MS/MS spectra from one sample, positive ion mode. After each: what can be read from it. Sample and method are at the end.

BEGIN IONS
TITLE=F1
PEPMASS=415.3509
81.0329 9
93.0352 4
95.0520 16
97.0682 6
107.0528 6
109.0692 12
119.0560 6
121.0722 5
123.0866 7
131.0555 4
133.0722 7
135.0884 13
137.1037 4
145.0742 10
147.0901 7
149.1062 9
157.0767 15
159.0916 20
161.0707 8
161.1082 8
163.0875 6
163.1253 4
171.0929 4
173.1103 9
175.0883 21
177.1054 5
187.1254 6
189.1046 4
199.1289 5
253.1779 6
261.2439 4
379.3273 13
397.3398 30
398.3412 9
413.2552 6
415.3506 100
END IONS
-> Mass differences fit H2O to 397.3398. Low-mass fragments fit 159.0916 C10H11N2+. Observed at 6.8 min.

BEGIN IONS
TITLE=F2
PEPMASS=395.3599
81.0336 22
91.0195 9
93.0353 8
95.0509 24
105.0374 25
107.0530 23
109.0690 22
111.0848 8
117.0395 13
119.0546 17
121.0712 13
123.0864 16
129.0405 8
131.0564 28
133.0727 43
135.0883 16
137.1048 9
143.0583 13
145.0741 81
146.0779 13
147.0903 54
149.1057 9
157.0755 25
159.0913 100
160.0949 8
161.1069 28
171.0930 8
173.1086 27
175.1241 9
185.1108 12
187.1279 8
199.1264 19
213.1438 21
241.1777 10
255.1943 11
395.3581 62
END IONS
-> Low-mass fragments fit 161.1069 C10H13N2+, 159.0913 C10H11N2+, 157.0755 C10H9N2+, 81.0336 C5H5O+. Observed at 6.8 min.

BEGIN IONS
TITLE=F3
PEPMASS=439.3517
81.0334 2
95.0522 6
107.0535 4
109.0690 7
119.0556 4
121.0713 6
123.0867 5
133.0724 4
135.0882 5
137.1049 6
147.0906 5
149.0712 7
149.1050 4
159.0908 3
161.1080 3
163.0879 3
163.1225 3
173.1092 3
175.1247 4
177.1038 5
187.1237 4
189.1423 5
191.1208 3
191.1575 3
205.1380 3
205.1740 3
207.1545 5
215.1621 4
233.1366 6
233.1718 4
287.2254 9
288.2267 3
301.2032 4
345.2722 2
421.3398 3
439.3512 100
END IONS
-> Mass differences fit H2O to 421.3398. Low-mass fragments fit 163.1225 C10H15N2+, 81.0334 C5H5O+. Observed at 6.7 min.

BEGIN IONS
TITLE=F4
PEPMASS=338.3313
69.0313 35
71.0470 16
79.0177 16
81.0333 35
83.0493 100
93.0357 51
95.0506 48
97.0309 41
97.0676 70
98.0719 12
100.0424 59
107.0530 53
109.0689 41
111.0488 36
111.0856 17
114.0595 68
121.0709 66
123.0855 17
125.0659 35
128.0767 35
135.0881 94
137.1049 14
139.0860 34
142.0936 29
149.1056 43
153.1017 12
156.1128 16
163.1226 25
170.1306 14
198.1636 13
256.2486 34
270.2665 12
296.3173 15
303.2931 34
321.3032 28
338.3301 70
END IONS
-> Mass differences fit NH3 to 321.3032, H2O + NH3 to 303.2931. Low-mass fragments fit 83.0493 C5H7O+, 81.0333 C5H5O+, 79.0177 C5H3O+. Observed at 6.8 min.

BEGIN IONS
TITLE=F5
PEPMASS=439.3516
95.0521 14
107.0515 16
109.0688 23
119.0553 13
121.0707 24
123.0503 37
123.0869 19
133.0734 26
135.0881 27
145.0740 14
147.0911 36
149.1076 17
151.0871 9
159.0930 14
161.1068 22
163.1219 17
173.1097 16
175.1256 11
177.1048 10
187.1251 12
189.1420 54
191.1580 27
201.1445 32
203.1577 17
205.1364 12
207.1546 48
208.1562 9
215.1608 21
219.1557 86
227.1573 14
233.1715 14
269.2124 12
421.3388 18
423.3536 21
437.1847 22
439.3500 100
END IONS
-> Low-mass fragments fit 151.0871 C8H11N2O+, 149.1076 C9H13N2+. Observed at 6.8 min.

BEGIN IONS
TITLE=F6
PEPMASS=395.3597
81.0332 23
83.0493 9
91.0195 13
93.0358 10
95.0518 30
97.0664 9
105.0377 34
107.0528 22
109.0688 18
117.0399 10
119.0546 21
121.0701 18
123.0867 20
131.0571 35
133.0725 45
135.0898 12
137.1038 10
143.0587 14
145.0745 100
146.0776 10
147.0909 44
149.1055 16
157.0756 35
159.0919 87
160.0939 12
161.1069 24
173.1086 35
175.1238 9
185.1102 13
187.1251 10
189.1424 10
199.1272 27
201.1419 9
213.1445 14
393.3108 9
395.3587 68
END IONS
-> Low-mass fragments fit 161.1069 C10H13N2+, 159.0919 C10H11N2+, 157.0756 C10H9N2+, 83.0493 C5H7O+, 81.0332 C5H5O+. Observed at 6.8 min.

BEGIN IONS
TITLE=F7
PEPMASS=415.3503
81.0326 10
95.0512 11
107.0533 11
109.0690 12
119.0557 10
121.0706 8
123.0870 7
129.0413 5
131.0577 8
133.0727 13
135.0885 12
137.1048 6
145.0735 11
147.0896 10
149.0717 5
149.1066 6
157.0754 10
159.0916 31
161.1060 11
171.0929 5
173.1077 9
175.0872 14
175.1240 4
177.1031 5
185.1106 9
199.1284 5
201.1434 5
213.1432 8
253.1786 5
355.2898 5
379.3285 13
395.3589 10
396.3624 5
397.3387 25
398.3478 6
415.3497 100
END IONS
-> Mass differences fit H2O to 397.3387, 2 H2O to 379.3285. Low-mass fragments fit 173.1077 C11H13N2+, 159.0916 C10H11N2+. Observed at 6.8 min.

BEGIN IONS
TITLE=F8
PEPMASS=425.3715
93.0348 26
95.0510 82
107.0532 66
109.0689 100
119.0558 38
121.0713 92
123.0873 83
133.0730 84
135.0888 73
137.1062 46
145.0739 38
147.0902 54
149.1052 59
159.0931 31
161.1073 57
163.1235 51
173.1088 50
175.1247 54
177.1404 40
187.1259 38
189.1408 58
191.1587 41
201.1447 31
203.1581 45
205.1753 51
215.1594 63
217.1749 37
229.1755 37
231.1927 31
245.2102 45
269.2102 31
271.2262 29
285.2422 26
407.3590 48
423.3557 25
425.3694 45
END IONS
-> Mass differences fit H2O to 407.3590. Low-mass fragments fit 161.1073 C10H13N2+. Observed at 6.7 min.

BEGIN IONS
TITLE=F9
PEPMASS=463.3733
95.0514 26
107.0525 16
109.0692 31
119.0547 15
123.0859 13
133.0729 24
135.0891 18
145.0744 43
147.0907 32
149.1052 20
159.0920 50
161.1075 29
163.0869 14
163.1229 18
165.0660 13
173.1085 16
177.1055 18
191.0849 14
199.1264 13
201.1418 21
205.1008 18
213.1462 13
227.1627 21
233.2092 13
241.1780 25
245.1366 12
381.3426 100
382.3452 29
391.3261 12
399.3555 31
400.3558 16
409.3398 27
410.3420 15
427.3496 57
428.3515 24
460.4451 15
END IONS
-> Mass differences fit 3 H2O to 409.3398, CH2O2 + H2O to 399.3555. Low-mass fragments fit 163.1229 C10H15N2+, 161.1075 C10H13N2+, 159.0920 C10H11N2+. Observed at 6.7 min.

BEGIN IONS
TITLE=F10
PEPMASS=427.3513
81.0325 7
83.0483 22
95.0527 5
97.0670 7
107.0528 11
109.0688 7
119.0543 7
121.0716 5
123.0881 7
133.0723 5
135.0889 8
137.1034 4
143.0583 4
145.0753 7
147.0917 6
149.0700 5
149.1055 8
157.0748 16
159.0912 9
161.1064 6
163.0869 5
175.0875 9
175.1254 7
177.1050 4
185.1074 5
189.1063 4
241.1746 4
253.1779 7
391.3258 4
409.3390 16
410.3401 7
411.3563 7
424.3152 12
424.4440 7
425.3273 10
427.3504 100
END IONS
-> Mass differences fit H2O to 409.3390. Low-mass fragments fit 159.0912 C10H11N2+, 147.0917 C9H11N2+. Observed at 6.8 min.

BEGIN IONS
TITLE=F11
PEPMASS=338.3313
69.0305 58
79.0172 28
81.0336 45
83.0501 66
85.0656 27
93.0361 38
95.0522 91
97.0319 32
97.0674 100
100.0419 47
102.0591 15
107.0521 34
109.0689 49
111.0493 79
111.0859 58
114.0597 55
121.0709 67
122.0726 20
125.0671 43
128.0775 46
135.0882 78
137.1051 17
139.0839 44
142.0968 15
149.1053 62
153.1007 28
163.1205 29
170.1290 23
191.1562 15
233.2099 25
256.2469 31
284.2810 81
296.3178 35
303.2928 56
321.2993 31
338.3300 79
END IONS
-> Mass differences fit H2O + NH3 to 303.2928. Low-mass fragments fit 81.0336 C5H5O+. Observed at 6.8 min.

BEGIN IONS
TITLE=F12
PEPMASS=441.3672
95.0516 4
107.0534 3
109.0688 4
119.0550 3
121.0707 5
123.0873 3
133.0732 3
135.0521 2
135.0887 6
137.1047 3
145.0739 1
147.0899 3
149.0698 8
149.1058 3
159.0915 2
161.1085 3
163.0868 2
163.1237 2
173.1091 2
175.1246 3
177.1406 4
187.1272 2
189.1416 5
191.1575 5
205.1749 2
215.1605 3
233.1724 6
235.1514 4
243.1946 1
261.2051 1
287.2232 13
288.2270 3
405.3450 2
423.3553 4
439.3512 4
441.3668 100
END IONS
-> Mass differences fit H2O to 423.3553, 2 H2O to 405.3450. Low-mass fragments fit 159.0915 C10H11N2+. Observed at 6.6 min.

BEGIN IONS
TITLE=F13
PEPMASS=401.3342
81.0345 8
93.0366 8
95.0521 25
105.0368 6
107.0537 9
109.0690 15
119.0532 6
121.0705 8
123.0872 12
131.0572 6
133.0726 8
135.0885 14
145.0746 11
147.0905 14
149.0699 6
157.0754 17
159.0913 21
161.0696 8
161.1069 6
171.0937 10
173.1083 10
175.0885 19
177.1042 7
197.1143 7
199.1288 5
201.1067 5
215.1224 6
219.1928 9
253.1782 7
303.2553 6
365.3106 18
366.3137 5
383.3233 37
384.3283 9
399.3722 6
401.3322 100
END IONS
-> Mass differences fit H2O to 383.3233. Low-mass fragments fit 161.1069 C10H13N2+, 159.0913 C10H11N2+. Observed at 6.7 min.

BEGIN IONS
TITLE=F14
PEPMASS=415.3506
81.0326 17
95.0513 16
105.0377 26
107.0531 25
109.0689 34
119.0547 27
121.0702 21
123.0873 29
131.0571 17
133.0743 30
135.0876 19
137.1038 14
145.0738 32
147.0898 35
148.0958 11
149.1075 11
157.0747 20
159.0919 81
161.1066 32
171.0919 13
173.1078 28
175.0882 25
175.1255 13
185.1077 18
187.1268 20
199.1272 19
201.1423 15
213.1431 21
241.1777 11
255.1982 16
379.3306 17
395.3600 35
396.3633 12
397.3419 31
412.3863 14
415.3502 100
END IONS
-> Low-mass fragments fit 173.1078 C11H13N2+, 171.0919 C11H11N2+, 159.0919 C10H11N2+, 149.1075 C9H13N2+. Observed at 6.8 min.

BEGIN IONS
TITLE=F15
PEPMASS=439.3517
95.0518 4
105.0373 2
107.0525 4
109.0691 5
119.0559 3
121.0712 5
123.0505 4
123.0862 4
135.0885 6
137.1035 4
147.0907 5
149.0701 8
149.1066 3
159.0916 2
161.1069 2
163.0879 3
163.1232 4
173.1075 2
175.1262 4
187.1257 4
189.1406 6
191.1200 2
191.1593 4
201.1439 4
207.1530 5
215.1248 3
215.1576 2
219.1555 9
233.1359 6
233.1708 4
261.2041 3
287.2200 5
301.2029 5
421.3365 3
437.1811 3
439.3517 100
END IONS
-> Low-mass fragments fit 173.1075 C11H13N2+, 163.1232 C10H15N2+, 161.1069 C10H13N2+, 159.0916 C10H11N2+. Observed at 6.7 min.

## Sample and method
Organism or sample type: Trachymyrmex septentrionalis and its fungal garden
MS platform: impact HD
Run details: material: fungus garden; extract: dichloromethane:methanol 2:1; latitude and longitude as deposited: 34.69 N, 78.62 W
Dataset: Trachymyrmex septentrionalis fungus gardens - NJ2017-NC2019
